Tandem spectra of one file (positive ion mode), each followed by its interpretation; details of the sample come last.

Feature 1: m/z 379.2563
79.0542 4 C6H7+
81.0699 6 C6H9+
84.9598 7
93.0698 5 C7H9+
95.0854 6 C7H11+
98.9750 4
116.9857 6
134.9962 4
151.0475 14 C5H8N2NaO2+
152.0318 9 C5H7NNaO3+
169.0584 12 C5H10N2NaO3+
199.1687 8 C12H23O2+
362.2299 4 C19H33NNaO4+ loss of NH3
379.2552 100 C19H36N2NaO4+ (precursor)
Call: Tentatively Gln-C14:0, CCCCCCCCCCCCCC(=O)NC(CCC(N)=O)C(=O)O or a related isomer (C19H36N2O4, [M+Na]+). This ion alone may not settle the call. Confidence 0.61. Elutes at 355 s.

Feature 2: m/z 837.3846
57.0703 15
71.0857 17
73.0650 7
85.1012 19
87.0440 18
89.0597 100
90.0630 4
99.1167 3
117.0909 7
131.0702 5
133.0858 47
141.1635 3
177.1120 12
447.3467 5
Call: Small ions: 117.0909 C6H13O2+, 89.0597 C4H9O2+, 87.0440 C4H7O2+, 85.1012 C6H13+, 73.0650 C4H9O+, 71.0857 C5H11+, 57.0703 C4H9+. Possible markers: 89.0597 (polyethylene glycol unit). Elutes at 366 s.

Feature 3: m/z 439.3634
70.0654 21 C4H8N+
71.0857 4 C5H11+
81.0700 6 C6H9+
95.0854 6 C7H11+
112.0868 11 C5H10N3+
115.0864 10 C5H11N2O+
116.0705 16 C5H10NO2+
121.1010 4 C9H13+
155.0102 7
158.0923 36 C6H12N3O2+
175.1188 19 C6H15N4O2+
380.3152 9 C23H42NO3+ loss of CH5N3
422.3367 9 C24H44N3O3+ loss of NH3
439.3639 100 C24H47N4O3+ (precursor)
Call: Tentatively the lipid FA 18:1 amide of arginine (C24H46N4O3, [M+H]+). Confidence 0.52. Elutes at 423 s.

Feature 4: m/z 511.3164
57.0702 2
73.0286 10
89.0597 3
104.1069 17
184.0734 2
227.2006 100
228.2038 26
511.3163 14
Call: Formula candidates: C30H43N2O5+ 0.55. Under C30H43N2O5+: peaks explained: 227.2006 C14H27O2+, 104.1069 C5H14NO+, 73.0286 C3H5O2+. Elutes at 425 s.

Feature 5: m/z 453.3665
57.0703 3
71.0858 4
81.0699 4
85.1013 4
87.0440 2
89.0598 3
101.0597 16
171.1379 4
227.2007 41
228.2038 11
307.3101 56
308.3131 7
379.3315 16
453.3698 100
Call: Precursor loses C6H10O4 to 307.3101. Small ions: 171.1379 C10H19O2+, 101.0597 C5H9O2+, 89.0598 C4H9O2+, 85.1013 C6H13+, 81.0699 C6H9+, 71.0858 C5H11+, 57.0703 C4H9+. Formula candidates: C26H49N2O4+ 0.16. Elutes at 431 s.

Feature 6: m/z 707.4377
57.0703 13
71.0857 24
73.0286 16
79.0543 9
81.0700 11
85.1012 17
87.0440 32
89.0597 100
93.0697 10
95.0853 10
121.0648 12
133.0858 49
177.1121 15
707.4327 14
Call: Small ions: 121.0648 C8H9O+, 95.0853 C7H11+, 93.0697 C7H9+, 89.0597 C4H9O2+, 87.0440 C4H7O2+, 85.1012 C6H13+, 81.0700 C6H9+, 79.0543 C6H7+, 73.0286 C3H5O2+, 71.0857 C5H11+, 57.0703 C4H9+. Possible markers: 89.0597 (polyethylene glycol unit). Formula candidates: C39H63O11+ 0.21. Elutes at 433 s.

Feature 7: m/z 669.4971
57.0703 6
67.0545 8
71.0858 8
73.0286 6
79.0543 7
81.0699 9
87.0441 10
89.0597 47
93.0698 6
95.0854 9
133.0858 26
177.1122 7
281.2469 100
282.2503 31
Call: Small ions: 95.0854 C7H11+, 93.0698 C7H9+, 89.0597 C4H9O2+, 87.0441 C4H7O2+, 81.0699 C6H9+, 79.0543 C6H7+, 73.0286 C3H5O2+, 71.0858 C5H11+, 67.0545 C5H7+, 57.0703 C4H9+. Possible markers: 89.0597 (polyethylene glycol unit). Elutes at 444 s.

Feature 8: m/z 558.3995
86.0964 36 C5H12N+
120.0443 60 C7H6NO+
166.0498 48 C8H8NO3+
178.1225 32 C11H16NO+
194.1173 53 C11H16NO2+
210.1123 33 C11H16NO3+
212.1284 22 C11H18NO3+
222.1125 100 C12H16NO3+
230.1385 27 C11H20NO4+
240.1229 73 C12H18NO4+
258.1334 25 C12H20NO5+
494.3831 37 C29H52NO5+ loss of CH2O2 + H2O
522.3785 59 C30H52NO6+ loss of 2 H2O
540.3883 32 C30H54NO7+ loss of H2O
Call: Tentative composition C30H56NO8+. Confidence 0.89. Elutes at 448 s.

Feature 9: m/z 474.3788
57.0339 11 C3H5O+
59.0495 11 C3H7O+
67.0545 14 C5H7+
69.0702 10 C5H9+
81.0700 21 C6H9+
93.0699 6 C7H9+
95.0856 20 C7H11+
97.1013 5 C7H13+
109.1011 12 C8H13+
121.0648 23 C8H9O+
307.2622 100
308.2644 10
438.3573 11 C26H48NO4+ loss of 2 H2O
456.3671 7 C26H50NO5+ loss of H2O
Call: C26H52NO6+; most likely C26H48O6 as [M+NH4]+. No structure assigned. Confidence 0.87. Elutes at 461 s.

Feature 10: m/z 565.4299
57.0703 3
71.0857 2
83.0855 2
85.1011 2
87.0441 2
89.0596 14 C4H9O2+
103.0389 3
121.0646 10 C8H9O+
122.0598 3
133.0859 7
246.1111 2
283.2624 100 C18H35O2+
284.2657 13
Call: Tentatively CCCCCCCCCCCCCCCC(=O)OCCOCCOCCOCCOCCOCCOCCO or a related isomer (C30H60O9, [M+H]+). Confidence 0.51. Elutes at 477 s.
Structure candidates for C30H60O9 [M+H]+, most likely first: CCCCCCCCCCCCCCCC(=O)OCCOCCOCCOCCOCCOCCOCCO, p=40%; not listed, p=60%

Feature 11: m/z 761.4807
57.0704 17 C4H9+
71.0857 26 C5H11+
73.0285 9 C3H5O2+
79.0543 9 C6H7+
81.0699 19 C6H9+
85.1012 9 C6H13+
87.0441 39 C4H7O2+
89.0597 100 C4H9O2+
95.0853 10 C7H11+
121.1010 10 C9H13+
133.0859 48
133.1014 10
177.1115 18 C8H17O4+
761.4843 40 C38H74KO12+ (precursor)
Call: Tentative composition C38H74KO12+. This ion alone may not settle the call. Confidence 0.70. Elutes at 478 s.

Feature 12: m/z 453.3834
85.0285 2
89.0594 1
93.0698 2 C7H9+
121.0648 22 C8H9O+
199.1694 1
333.3260 33 C22H41N2+
334.3295 3
453.3840 100 C30H49N2O+ (precursor)
Call: Tentative composition C30H49N2O+. Confidence 0.52. Elutes at 483 s.

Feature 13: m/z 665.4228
59.0495 100 C3H7O+
81.0701 25 C6H9+
87.0441 17 C4H7O2+
89.0598 33
95.0857 25 C7H11+
109.1011 21 C8H13+
117.0910 27 C6H13O2+
133.0862 19
311.2929 58 C20H39O2+
425.3385 19 C27H46NaO2+
485.3599 44 C29H50NaO4+
545.3790 29 C31H54NaO6+
605.4031 26 C33H58NaO8+ loss of C2H4O2
665.4220 85 C35H62NaO10+ (precursor)
Call: Tentative composition C35H62NaO10+. This scan alone may not settle the call. Confidence 0.76. Elutes at 489 s.

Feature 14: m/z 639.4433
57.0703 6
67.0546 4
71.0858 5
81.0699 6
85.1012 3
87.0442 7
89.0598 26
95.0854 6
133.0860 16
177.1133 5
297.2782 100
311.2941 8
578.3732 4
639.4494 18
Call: Small ions: 95.0854 C7H11+, 89.0598 C4H9O2+, 87.0442 C4H7O2+, 81.0699 C6H9+, 71.0858 C5H11+, 57.0703 C4H9+. Possible markers: 89.0598 (polyethylene glycol unit). Formula candidates: C36H63O9+ 0.12. Elutes at 491 s.

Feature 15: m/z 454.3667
91.0543 2
93.0699 7 C7H9+
103.0541 2
121.0648 100 C8H9O+
122.0683 4
333.3264 6
334.3098 63 C22H40NO+
335.3127 6
454.3682 76 C30H48NO2+ (precursor)
Call: Tentative composition C30H48NO2+. Confidence 0.73. Elutes at 495 s.

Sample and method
Organism or sample type: Homo sapiens
Instrument: Q Exactive
Study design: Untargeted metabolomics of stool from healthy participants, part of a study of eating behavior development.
Clinical group: healthy
Material: stool
Extract: ethanol-water (9:1)
Method: C18 RP-UHPLC, Q Exactive, positive mode
Project: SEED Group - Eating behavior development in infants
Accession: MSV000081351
